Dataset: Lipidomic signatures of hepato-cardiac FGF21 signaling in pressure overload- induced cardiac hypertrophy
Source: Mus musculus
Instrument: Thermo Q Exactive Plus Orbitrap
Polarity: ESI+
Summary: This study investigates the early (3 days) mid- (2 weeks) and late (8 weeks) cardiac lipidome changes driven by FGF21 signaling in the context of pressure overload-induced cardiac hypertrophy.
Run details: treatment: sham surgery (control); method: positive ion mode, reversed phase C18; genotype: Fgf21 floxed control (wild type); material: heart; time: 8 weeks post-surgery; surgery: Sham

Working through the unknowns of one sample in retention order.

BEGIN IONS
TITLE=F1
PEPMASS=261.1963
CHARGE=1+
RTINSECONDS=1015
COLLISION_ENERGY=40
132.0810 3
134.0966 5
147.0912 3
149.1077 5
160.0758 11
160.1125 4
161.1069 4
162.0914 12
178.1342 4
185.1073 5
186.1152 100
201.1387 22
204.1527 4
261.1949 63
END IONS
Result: Formula: undetermined. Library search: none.

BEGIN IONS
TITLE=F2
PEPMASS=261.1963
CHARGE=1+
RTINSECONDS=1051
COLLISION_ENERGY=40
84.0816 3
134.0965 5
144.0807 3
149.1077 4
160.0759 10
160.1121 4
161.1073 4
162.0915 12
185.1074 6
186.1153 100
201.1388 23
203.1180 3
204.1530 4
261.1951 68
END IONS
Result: Formula: undetermined. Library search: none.

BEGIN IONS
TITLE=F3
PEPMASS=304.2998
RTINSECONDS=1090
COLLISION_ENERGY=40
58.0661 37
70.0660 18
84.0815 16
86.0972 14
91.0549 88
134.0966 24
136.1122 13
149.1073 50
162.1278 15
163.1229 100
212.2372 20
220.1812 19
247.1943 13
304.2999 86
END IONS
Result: Fragments: 162.1278 C11H16N+, 91.0549 C7H7+, 86.0972 C5H12N+, 84.0815 C5H10N+, 70.0660 C4H8N+, 58.0661 C3H8N+. Tentative composition C21H38N+. The spectrum may be mixed.

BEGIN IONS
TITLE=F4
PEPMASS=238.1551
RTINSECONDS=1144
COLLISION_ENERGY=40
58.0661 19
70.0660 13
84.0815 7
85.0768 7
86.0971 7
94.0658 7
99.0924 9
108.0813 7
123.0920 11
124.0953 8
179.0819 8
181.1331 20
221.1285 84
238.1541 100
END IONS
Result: Precursor loses NH3 to 221.1285. Formula candidates: C12H20N3O2+ (score 0.96, explains 85%). If right, neutral C12H19N3O2, [M+H]+. Under C12H20N3O2+: fragments: 221.1285 C12H17N2O2+, 70.0660 C4H8N+, 58.0661 C3H8N+. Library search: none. The spectrum may be mixed.

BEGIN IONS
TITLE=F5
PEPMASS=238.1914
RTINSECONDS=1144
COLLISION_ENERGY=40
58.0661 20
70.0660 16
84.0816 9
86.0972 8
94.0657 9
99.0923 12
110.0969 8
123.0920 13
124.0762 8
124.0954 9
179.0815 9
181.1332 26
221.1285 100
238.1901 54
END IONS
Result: Tentative composition C13H24N3O+. Another ion of the same compound would help confirm this. The spectrum may be mixed.

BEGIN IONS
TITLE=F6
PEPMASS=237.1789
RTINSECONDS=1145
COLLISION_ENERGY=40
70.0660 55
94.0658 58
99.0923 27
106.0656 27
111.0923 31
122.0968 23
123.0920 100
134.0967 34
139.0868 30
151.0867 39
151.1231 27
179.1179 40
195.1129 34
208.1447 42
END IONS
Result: Formula: undetermined. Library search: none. The spectrum may be mixed.

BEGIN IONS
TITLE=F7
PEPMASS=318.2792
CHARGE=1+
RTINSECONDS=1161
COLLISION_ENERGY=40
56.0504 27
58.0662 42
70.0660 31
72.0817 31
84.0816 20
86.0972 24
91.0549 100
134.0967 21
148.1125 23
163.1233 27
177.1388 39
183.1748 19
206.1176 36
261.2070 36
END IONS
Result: Assigned ions: 91.0549 C7H7+, 58.0662 C3H8N+. Tentative composition C21H36NO+.
Candidates, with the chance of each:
  CC[N+](CC)(CC)CCC(O)(c1ccccc1)C1CCCCC1 as [M]+ (30%)
  N-benzyltetradecanamide, CCCCCCCCCCCCCC(=O)NCc1ccccc1 as [M+H]+ (8%)
  not listed (62%)

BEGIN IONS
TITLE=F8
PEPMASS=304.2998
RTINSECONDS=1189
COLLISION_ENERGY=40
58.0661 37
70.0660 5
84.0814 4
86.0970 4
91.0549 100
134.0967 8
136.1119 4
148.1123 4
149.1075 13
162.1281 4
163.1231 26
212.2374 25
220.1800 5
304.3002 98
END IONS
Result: Assigned ions: 212.2374 C14H30N+, 91.0549 C7H7+, 70.0660 C4H8N+, 58.0661 C3H8N+. [M]+ of C21H38N; probably Benzododecinium, CCCCCCCCCCCC[N+](C)(C)Cc1ccccc1 or a near isomer. Class: Benzene and substituted derivatives. The spectrum may be mixed.
Candidates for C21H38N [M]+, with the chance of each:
  Benzododecinium, CCCCCCCCCCCC[N+](C)(C)Cc1ccccc1 (90%)
  not listed (10%)
